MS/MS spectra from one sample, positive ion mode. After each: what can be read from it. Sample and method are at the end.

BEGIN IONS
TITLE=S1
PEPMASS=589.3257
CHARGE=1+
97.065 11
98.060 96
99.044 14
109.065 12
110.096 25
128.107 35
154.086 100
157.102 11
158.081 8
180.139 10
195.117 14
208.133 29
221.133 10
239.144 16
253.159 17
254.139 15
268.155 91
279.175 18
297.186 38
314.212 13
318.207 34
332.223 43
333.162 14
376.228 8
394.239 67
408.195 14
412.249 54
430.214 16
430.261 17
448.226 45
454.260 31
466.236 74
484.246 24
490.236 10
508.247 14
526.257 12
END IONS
By mass alone: 158.081 C7H12NO3+, 157.102 C12H13+, 154.086 C8H12NO2+, 128.107 C7H14NO+, 110.096 C7H12N+, 109.065 C7H9O+, 99.044 C5H7O2+, 98.060 C5H8NO+, 97.065 C6H9O+. Elutes at 514 s.

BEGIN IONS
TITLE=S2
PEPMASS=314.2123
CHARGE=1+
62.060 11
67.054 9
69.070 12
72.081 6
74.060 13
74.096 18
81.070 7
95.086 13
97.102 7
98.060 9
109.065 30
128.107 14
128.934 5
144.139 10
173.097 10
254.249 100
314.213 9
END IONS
The ion is C20H28NO2+. This ion alone may not settle the call. Elutes at 514 s.
Fragment ions: 62.060: C2H8NO+; 67.054: C5H7+; 69.070: C5H9+; 72.081: C4H10N+; 74.060: C3H8NO+; 74.096: C4H12N+; 81.070: C6H9+; 95.086: C7H11+; 97.102: C7H13+; 98.060: C5H8NO+; 109.065: C7H9O+; 128.107: C7H14NO+; 144.139: C8H18NO+; 314.213: precursor

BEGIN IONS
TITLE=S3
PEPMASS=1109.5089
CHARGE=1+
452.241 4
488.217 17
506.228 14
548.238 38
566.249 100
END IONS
Best ion formula, uncertain: C54H84Cl2N2NaO16+. This ion alone may not settle the call. Some main peaks are unassigned, so the spectrum may be mixed. Elutes at 514 s.

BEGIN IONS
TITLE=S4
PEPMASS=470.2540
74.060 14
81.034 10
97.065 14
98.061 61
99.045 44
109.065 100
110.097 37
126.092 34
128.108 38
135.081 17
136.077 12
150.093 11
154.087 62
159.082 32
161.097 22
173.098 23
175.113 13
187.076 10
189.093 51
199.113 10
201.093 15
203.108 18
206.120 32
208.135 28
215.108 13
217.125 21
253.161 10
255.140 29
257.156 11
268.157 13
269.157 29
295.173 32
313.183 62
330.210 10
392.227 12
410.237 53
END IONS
The ion is C27H36NO6+. This scan alone may not settle the call. Elutes at 515 s.

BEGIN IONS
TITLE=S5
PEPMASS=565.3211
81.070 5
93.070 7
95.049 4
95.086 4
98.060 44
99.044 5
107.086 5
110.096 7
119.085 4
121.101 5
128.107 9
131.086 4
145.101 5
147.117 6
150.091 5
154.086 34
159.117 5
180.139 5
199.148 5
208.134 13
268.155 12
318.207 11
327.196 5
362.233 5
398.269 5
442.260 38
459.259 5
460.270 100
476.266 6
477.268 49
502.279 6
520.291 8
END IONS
C30H46NO9+; most likely C30H45NO9 as [M+H]+. No structure assigned. The selected precursor is its M+1 isotope peak. Elutes at 515 s.

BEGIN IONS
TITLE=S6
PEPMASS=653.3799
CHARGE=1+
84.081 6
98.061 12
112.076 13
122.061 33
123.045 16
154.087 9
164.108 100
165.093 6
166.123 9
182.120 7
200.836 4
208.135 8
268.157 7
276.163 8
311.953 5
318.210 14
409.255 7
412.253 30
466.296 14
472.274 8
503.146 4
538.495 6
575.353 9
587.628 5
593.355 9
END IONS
By mass alone: 166.123 C10H16NO+, 154.087 C8H12NO2+, 112.076 C6H10NO+, 98.061 C5H8NO+, 84.081 C5H10N+. Elutes at 516 s.

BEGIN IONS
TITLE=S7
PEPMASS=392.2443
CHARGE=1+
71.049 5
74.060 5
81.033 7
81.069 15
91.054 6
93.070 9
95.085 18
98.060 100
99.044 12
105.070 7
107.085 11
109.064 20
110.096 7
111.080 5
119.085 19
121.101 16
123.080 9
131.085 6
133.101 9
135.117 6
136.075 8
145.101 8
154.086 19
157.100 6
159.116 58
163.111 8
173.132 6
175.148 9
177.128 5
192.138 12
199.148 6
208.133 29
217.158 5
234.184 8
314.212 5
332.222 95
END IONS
C22H34NO5+; most likely C22H33NO5 as [M+H]+. No structure assigned. Elutes at 518 s.
Fragment ions: 71.049: C4H7O+; 74.060: C3H8NO+; 81.033: C5H5O+; 81.069: C6H9+; 91.054: C7H7+; 93.070: C7H9+; 95.085: C7H11+; 98.060: C5H8NO+; 99.044: C5H7O2+; 105.070: C8H9+; 107.085: C8H11+; 109.064: C7H9O+; 110.096: C7H12N+; 111.080: C7H11O+; 119.085: C9H11+; 121.101: C9H13+; 123.080: C8H11O+; 131.085: C10H11+; 133.101: C10H13+; 135.117: C10H15+; 136.075: C8H10NO+; 145.101: C11H13+; 154.086: C8H12NO2+; 157.100: C12H13+; 159.116: C12H15+; 163.111: C11H15O+; 173.132: C13H17+; 175.148: C13H19+; 177.128: C12H17O+; 192.138: C12H18NO+; 199.148: C15H19+; 208.133: C12H18NO2+; 217.158: C15H21O+; 234.184: C15H24NO+; 314.212: C20H28NO2+ (C2H6O3 lost); 332.222: C20H30NO3+ (C2H4O2 lost)

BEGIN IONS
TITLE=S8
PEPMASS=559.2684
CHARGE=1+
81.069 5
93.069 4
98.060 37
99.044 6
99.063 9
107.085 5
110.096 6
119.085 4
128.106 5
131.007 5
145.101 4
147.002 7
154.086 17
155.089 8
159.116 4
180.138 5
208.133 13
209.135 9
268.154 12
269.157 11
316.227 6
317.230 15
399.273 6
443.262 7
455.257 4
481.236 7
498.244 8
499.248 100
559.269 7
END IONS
Neutral losses: C2H4O2 to 499.248. By mass alone: 110.096 C7H12N+, 107.085 C8H11+. Elutes at 519 s.

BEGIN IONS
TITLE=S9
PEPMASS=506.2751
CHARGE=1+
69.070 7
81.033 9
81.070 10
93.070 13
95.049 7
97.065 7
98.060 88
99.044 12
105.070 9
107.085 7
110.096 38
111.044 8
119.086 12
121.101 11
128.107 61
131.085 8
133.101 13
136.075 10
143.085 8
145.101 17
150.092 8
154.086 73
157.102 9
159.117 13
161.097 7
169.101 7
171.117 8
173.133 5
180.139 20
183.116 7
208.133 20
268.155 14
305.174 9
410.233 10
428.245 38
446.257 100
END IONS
The ion is C27H40NO8+. Elutes at 520 s.
Fragment ions: 69.070: C5H9+; 81.033: C5H5O+; 81.070: C6H9+; 93.070: C7H9+; 95.049: C6H7O+; 97.065: C6H9O+; 98.060: C5H8NO+; 99.044: C5H7O2+; 105.070: C8H9+; 107.085: C8H11+; 110.096: C7H12N+; 111.044: C6H7O2+; 119.086: C9H11+; 121.101: C9H13+; 128.107: C7H14NO+; 131.085: C10H11+; 133.101: C10H13+; 136.075: C8H10NO+; 143.085: C11H11+; 145.101: C11H13+; 150.092: C9H12NO+; 154.086: C8H12NO2+; 157.102: C12H13+; 159.117: C12H15+; 161.097: C11H13O+; 169.101: C13H13+; 171.117: C13H15+; 173.133: C13H17+; 180.139: C11H18NO+; 183.116: C14H15+; 208.133: C12H18NO2+; 268.155: C14H22NO4+; 305.174: C18H25O4+; 410.233: C25H32NO4+ (C2H8O4 lost); 428.245: C25H34NO5+ (C2H6O3 lost)

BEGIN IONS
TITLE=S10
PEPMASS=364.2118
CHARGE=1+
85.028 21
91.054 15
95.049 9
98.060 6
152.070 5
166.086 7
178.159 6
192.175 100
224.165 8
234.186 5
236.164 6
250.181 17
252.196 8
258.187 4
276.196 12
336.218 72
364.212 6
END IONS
C20H30NO5+; most likely C20H29NO5 as [M+H]+. No structure assigned. Elutes at 520 s.
Fragment ions: 85.028: C4H5O2+; 91.054: C7H7+; 95.049: C6H7O+; 98.060: C5H8NO+; 152.070: C8H10NO2+; 166.086: C9H12NO2+; 178.159: C12H20N+; 192.175: C13H22N+; 224.165: C13H22NO2+; 234.186: C15H24NO+; 236.164: C14H22NO2+; 250.181: C15H24NO2+; 252.196: C15H26NO2+; 276.196: C17H26NO2+ (C3H4O3 lost); 336.218: C19H30NO4+ (CO lost); 364.212: precursor

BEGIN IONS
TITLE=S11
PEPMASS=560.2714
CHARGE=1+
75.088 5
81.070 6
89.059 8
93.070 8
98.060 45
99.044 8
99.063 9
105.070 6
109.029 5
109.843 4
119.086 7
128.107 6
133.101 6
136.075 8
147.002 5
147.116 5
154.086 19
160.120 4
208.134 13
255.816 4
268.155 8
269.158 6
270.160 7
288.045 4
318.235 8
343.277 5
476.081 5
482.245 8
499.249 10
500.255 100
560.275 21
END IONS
By mass alone: 154.086 C8H12NO2+, 147.116 C11H15+, 133.101 C10H13+, 128.107 C7H14NO+, 119.086 C9H11+, 105.070 C8H9+, 99.044 C5H7O2+, 98.060 C5H8NO+, 93.070 C7H9+, 89.059 C4H9O2+, 81.070 C6H9+. Elutes at 520 s.

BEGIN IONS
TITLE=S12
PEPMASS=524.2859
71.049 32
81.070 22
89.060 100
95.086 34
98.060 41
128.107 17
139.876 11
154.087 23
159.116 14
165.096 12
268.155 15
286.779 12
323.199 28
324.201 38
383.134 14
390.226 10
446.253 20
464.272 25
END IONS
Best ion formula, uncertain: C27H42NO9+. This ion alone may not settle the call. Elutes at 520 s.
Fragment ions: 71.049: C4H7O+; 81.070: C6H9+; 89.060: C4H9O2+; 95.086: C7H11+; 98.060: C5H8NO+; 128.107: C7H14NO+; 159.116: C12H15+; 268.155: C14H22NO4+; 324.201: C14H30NO7+; 383.134: C18H23O9+; 390.226: C22H32NO5+; 446.253: C25H36NO6+ (C2H6O3 lost)

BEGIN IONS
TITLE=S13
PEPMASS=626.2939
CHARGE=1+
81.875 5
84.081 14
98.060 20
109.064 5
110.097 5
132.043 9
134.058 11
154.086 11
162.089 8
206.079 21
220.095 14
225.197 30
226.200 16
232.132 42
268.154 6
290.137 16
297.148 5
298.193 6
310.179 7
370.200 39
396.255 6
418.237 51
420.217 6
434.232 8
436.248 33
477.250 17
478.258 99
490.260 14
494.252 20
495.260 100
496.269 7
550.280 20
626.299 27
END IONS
Neutral losses: C5H8O4 to 494.252. By mass alone: 154.086 C8H12NO2+, 98.060 C5H8NO+, 84.081 C5H10N+. Elutes at 521 s.

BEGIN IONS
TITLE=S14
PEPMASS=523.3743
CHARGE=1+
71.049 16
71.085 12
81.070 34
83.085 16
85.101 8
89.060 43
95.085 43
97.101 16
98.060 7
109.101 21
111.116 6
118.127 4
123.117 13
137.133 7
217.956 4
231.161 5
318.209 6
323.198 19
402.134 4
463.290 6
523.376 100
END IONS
By mass alone: 137.133 C10H17+, 123.117 C9H15+, 111.116 C8H15+, 109.101 C8H13+, 97.101 C7H13+, 95.085 C7H11+, 89.060 C4H9O2+, 85.101 C6H13+, 83.085 C6H11+, 81.070 C6H9+, 71.085 C5H11+, 71.049 C4H7O+. Commonly read as 89.060 (polyethylene glycol unit), though other structures fit. Candidate ion formulas, none certain: C29H51N2O6+, score 0.42. Elutes at 521 s.

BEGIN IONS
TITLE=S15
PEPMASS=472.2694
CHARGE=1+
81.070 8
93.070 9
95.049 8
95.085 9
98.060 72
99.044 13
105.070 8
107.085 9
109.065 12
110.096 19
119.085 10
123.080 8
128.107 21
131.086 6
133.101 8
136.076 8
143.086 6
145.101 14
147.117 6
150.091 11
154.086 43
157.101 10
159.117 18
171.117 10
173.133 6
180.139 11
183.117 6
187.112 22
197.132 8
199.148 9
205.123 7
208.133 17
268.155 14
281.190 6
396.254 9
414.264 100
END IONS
Tentatively C=C1CC2(CO2)C(O)C(C=CC(C)=CCC2OC(C)C(NC(=O)C=CC(C)OC(C)=O)CC2C)O1 or a related isomer (C27H39NO7, [M+H-H2O]+). Elutes at 521 s.
Fragment ions: 81.070: C6H9+; 93.070: C7H9+; 95.049: C6H7O+; 95.085: C7H11+; 98.060: C5H8NO+; 99.044: C5H7O2+; 105.070: C8H9+; 107.085: C8H11+; 109.065: C7H9O+; 110.096: C7H12N+; 119.085: C9H11+; 123.080: C8H11O+; 128.107: C7H14NO+; 131.086: C10H11+; 133.101: C10H13+; 136.076: C8H10NO+; 143.086: C11H11+; 145.101: C11H13+; 147.117: C11H15+; 150.091: C9H12NO+; 154.086: C8H12NO2+; 157.101: C12H13+; 159.117: C12H15+; 171.117: C13H15+; 173.133: C13H17+; 180.139: C11H18NO+; 183.117: C14H15+; 187.112: C13H15O+; 197.132: C15H17+; 199.148: C15H19+; 205.123: C13H17O2+; 208.133: C12H18NO2+; 268.155: C14H22NO4+; 281.190: C20H25O+; 396.254: C25H34NO3+ (C2H4O3 lost); 414.264: C25H36NO4+ (C2H2O2 lost)

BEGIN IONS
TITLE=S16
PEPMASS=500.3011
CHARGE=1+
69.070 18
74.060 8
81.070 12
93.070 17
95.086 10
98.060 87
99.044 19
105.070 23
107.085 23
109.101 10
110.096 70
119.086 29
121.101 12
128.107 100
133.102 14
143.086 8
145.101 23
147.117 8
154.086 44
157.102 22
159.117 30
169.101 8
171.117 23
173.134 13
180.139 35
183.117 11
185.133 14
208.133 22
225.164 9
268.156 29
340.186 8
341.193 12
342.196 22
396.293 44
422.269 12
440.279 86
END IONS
Best ion formula, uncertain: C29H42NO6+. Elutes at 522 s.
Fragment ions: 69.070: C5H9+; 74.060: C3H8NO+; 81.070: C6H9+; 93.070: C7H9+; 95.086: C7H11+; 98.060: C5H8NO+; 99.044: C5H7O2+; 105.070: C8H9+; 107.085: C8H11+; 109.101: C8H13+; 110.096: C7H12N+; 119.086: C9H11+; 121.101: C9H13+; 128.107: C7H14NO+; 133.102: C10H13+; 143.086: C11H11+; 145.101: C11H13+; 147.117: C11H15+; 154.086: C8H12NO2+; 157.102: C12H13+; 159.117: C12H15+; 169.101: C13H13+; 171.117: C13H15+; 180.139: C11H18NO+; 183.117: C14H15+; 185.133: C14H17+; 208.133: C12H18NO2+; 225.164: C17H21+; 422.269: C27H36NO3+ (C2H6O3 lost); 440.279: C27H38NO4+ (C2H4O2 lost)

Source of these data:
Source: Burkholderia
Instrument: Orbitrap ID-X
Method: Orbitrap ID-X LC-MS/MS
Medium: M9
Extract: butanol
Dataset: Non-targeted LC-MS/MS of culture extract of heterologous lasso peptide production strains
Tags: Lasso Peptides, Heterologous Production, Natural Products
